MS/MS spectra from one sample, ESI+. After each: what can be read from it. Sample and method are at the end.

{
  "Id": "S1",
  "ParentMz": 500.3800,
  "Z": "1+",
  "data": [[59.0496,100,"C3H7O+"],[117.0911,31,"C6H13O2+"],[175.1330,11,"C9H19O3+"],[57.0340,6,"C3H5O+"],[115.0754,2],[233.1747,2]]
}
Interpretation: Likely PPG (8), CC(O)COC(C)COC(C)COC(C)COC(C)COC(C)COC(C)COC(C)CO (C24H50O9, [M+NH4]+). Observed at 239 s.
Possible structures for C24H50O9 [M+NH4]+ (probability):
  0.72 PPG (8), CC(O)COC(C)COC(C)COC(C)COC(C)COC(C)COC(C)COC(C)CO
  0.06 CC(O)COC(C)COC(C)COC(C)COCC(C)OCC(C)OCC(C)OCC(C)O
  0.22 none of these

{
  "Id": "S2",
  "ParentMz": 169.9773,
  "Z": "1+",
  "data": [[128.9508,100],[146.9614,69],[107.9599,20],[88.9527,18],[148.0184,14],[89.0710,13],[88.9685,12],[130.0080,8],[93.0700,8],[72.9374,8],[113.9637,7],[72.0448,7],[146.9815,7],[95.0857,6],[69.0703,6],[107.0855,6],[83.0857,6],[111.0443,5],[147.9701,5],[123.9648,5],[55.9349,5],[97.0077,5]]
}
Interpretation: Likely metal adduct ion. Observed at 240 s.

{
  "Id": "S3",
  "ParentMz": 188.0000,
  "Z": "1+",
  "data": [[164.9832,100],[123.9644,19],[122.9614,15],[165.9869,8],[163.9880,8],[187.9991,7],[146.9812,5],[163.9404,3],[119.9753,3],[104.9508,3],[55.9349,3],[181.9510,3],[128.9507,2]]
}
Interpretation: Likely inorganic or metal-containing ion. Observed at 240 s.

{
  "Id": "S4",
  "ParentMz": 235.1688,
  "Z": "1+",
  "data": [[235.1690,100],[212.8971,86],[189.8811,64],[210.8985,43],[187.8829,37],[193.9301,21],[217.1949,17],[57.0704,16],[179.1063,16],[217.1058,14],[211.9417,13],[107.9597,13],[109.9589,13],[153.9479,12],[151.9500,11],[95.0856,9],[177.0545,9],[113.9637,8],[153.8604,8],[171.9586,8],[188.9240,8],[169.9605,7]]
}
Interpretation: Composition C15H23O2+; not identified further. This scan alone may not settle the call. Much of the strong signal is not assigned to this ion. Observed at 241 s.

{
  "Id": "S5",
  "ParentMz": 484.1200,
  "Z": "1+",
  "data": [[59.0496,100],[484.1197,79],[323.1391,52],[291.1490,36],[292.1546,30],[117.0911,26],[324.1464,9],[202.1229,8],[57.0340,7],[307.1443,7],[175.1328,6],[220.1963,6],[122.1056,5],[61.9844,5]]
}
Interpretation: Low-mass fragments fit 59.0496 C3H7O+, 57.0340 C3H5O+. Ranked ion formulas (unconfirmed): C22H23NNaO10+ (91% of fragment height); C19H22N3O12+ (87% of fragment height). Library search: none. Observed at 241 s.

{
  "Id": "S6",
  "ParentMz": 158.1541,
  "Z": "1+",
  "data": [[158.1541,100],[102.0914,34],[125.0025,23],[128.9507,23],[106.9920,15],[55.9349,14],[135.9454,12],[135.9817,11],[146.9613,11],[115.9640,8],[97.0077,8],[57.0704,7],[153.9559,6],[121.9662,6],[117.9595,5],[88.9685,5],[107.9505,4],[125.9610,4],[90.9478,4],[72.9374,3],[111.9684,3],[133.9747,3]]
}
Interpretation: Likely formula C9H19NO ([M+H]+, ion C9H20NO+). Observed at 242 s.

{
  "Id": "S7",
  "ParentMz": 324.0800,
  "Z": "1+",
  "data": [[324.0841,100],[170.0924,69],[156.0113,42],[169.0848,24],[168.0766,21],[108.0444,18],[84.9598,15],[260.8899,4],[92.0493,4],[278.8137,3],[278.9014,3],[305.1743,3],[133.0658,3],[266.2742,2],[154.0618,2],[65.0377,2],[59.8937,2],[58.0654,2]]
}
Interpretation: Ranked ion formulas (unconfirmed): C17H14N3O2S+ (72% of fragment height). The first would be C17H13N3O2S as [M+H]+. Assuming C17H14N3O2S+: assigned ions: 156.0113 C6H6NO2S+, 108.0444 C6H6NO+, 92.0493 C6H6N+. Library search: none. Observed at 242 s.

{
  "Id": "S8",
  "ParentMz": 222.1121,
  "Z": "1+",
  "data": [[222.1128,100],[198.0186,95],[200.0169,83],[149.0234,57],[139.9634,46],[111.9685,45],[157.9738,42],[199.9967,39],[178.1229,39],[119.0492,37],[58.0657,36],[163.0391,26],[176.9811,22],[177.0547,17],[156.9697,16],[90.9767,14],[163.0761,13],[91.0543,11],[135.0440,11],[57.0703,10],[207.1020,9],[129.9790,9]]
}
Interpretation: Best ion formula, uncertain: C12H16NO3+. Much of the strong signal is not assigned to this ion. Observed at 243 s.

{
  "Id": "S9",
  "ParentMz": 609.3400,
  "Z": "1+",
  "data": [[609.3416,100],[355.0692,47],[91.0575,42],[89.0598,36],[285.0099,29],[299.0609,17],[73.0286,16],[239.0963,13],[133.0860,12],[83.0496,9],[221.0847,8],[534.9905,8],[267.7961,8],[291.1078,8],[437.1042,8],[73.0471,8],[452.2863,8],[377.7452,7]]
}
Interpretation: Composition C34H50NaO8+; not identified further. This ion alone may not settle the call. Observed at 244 s.

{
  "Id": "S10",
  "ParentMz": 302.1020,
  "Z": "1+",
  "data": [[274.0708,100,"C14H12NO5+ (C2H4 lost)"],[256.0604,41,"C14H10NO4+ (C2H6O lost)"],[275.0744,16],[257.0637,7],[256.8824,5],[84.9597,4],[237.9081,3],[254.8889,2],[236.8782,2],[238.8743,2]]
}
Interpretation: Best ion formula, uncertain: C16H16NO5+. Observed at 244 s.
Possible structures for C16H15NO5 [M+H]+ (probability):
  0.07 CCOC(=O)c1cn2c(cc1=O)-c1cc(O)c(O)cc1CC2
  0.07 CCOC(=O)c1cn2c3c(cc(OC)cc3c1=O)C(=O)CC2
  0.86 none of these

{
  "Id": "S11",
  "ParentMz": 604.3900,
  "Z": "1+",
  "data": [[177.1276,100,"C12H17O+ (piece *Cc1cc(C)c(O)c(C(C)(C)C)c1)"],[207.1017,67,"C12H15O3+"],[263.1638,64,"C16H23O3+ (piece *CCOC(=O)CCc1cc(C)c(O)c(C(C)(C)C)c1)"],[87.0442,37,"C4H7O2+"],[163.0756,17,"C10H11O2+"],[89.0600,16],[121.0646,15,"C8H9O+"],[178.1304,14],[264.1665,13],[73.0287,6,"C3H5O2+"],[219.1380,5,"C14H19O2+ (piece *C(=O)CCc1cc(C)c(O)c(C(C)(C)C)c1)"],[208.1049,5],[80.0546,4],[455.9372,3],[230.8114,3],[329.3753,3],[133.0865,3]]
}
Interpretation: Likely Cc1cc(CCC(=O)OCCOCCOCCOC(=O)CCc2cc(C)c(O)c(C(C)(C)C)c2)cc(C(C)(C)C)c1O (C34H50O8, [M+NH4]+). Observed at 244 s.
Possible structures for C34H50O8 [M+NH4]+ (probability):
  0.85 Cc1cc(CCC(=O)OCCOCCOCCOC(=O)CCc2cc(C)c(O)c(C(C)(C)C)c2)cc(C(C)(C)C)c1O
  0.15 none of these

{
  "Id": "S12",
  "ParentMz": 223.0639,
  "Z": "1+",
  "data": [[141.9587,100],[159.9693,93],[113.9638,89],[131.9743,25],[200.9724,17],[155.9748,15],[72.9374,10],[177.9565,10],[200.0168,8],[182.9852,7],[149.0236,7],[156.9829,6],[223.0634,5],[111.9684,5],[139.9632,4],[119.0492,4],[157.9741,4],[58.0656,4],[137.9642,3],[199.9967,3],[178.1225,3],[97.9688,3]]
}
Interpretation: Likely inorganic or metal-containing ion. Observed at 245 s.

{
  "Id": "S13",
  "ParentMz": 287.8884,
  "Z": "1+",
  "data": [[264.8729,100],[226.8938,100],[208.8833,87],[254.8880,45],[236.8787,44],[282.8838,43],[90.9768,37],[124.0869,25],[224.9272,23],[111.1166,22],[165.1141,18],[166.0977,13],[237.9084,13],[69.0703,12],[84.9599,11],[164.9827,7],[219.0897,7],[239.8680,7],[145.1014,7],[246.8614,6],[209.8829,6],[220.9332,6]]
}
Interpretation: Likely inorganic or metal-containing ion. Observed at 246 s.

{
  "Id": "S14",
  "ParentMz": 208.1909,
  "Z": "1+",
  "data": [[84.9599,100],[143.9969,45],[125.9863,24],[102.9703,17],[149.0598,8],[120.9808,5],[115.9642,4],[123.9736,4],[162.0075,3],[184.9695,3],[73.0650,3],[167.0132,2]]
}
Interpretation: Best ion formula, uncertain: C10H26NO3+. This spectrum alone may not be enough to confirm it. Much of the strong signal is not assigned to this ion. Observed at 246 s.

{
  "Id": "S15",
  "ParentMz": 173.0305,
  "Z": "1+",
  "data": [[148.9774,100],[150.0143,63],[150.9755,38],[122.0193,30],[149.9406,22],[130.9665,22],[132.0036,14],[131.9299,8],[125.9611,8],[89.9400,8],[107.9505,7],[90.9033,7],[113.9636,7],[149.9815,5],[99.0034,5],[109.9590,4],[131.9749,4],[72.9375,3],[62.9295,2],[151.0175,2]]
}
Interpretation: Likely inorganic or metal-containing ion. Observed at 246 s.

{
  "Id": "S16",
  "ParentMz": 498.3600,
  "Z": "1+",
  "data": [[59.0497,100,"C3H7O+"],[117.0912,32,"C6H13O2+"],[115.0753,31,"C6H11O2+"],[175.1331,11,"C9H19O3+"],[156.0022,6],[116.9287,6],[248.8994,6],[57.0341,6,"C3H5O+"],[429.1033,6],[437.7802,5],[128.9520,5],[93.8943,5],[52.0188,5],[79.1122,5]]
}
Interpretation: Likely formula C24H48O9 ([M+NH4]+, ion C24H52NO9+). Class: Organooxygen compounds. Observed at 247 s.

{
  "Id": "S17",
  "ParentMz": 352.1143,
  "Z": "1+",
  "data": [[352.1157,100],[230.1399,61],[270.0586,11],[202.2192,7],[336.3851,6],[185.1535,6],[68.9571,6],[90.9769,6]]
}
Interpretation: Composition C18H19NNaO5+; not identified further. This ion alone may not settle the call. Observed at 248 s.

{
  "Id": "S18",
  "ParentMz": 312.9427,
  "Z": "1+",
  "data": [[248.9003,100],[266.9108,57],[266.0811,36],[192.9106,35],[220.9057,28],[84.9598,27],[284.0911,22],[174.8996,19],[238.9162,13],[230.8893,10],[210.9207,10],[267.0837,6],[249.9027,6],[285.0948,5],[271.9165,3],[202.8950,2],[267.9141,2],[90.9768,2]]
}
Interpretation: Likely inorganic or metal-containing ion. Observed at 249 s.

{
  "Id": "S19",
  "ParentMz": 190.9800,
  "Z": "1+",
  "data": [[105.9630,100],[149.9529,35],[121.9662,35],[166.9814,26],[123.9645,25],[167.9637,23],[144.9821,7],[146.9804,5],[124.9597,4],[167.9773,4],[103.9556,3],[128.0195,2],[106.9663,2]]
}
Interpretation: Likely inorganic or metal-containing ion. Observed at 250 s.

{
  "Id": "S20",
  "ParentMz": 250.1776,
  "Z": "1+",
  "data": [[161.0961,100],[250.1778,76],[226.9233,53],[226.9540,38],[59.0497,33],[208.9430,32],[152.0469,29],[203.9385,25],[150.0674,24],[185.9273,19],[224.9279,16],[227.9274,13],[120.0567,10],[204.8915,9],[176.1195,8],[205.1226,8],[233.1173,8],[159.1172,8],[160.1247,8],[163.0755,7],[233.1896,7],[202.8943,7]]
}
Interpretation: Composition C13H25NNaO2+; not identified further. This ion alone may not settle the call. Much of the strong signal is not assigned to this ion. Observed at 251 s.

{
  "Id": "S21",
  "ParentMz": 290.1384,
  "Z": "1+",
  "data": [[290.1383,100,"C16H20NO4+ (precursor)"],[262.1074,21,"C14H16NO4+ (C2H4 lost)"],[216.0658,18,"C12H10NO3+ (C4H10O lost)"],[267.0580,6],[248.9008,6],[244.0972,6,"C14H14NO3+ (C2H6O lost)"],[234.0768,5,"C12H12NO4+ (C4H8 lost)"],[192.9103,5],[217.0690,3],[226.9232,3],[266.9111,3],[84.9598,3],[263.1111,3],[124.0870,3],[220.9063,3],[90.9765,1],[174.9008,1],[237.9086,1],[265.0431,1],[166.0978,1],[238.9173,1],[203.1064,1,"C13H15O2+ (C3H5NO2 lost)"]]
}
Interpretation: Likely formula C16H19NO4 ([M+H]+, ion C16H20NO4+). Observed at 251 s.
Possible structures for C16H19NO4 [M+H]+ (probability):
  0.21 ethyl 7-(diethylamino)-2-oxochromene-3-carboxylate, CCOC(=O)c1cc2ccc(N(CC)CC)cc2oc1=O
  0.79 none of these

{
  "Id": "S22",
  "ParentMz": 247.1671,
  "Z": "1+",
  "data": [[124.0870,100,"C6H10N3+"],[224.9279,14],[125.0907,7],[123.9642,3],[247.1666,3,"C12H19N6+ (precursor)"]]
}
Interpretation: Best ion formula, uncertain: C12H19N6+. Observed at 252 s.

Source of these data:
Mass spectrometer: Q Exactive
Run type: standard
Material: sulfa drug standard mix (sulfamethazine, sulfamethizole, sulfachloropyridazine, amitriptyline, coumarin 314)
Title: ONR RatStudy
Tags: Sleep Deprivation
MassIVE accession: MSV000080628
